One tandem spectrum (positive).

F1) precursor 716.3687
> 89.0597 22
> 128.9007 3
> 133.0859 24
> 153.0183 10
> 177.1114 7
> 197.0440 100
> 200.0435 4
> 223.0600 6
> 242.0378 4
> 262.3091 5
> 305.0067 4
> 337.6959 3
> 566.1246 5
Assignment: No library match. No confident formula. By mass alone: 133.0859 C6H13O3+, 89.0597 C4H9O2+. Possible markers: 133.0859 (polyethylene glycol unit), 89.0597 (polyethylene glycol unit). tR 287 s.

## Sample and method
Organism or sample type: Mangifera indica
Instrument: Orbitrap Fusion
Material: stem
Setting: botanical garden, adult live plants
Study: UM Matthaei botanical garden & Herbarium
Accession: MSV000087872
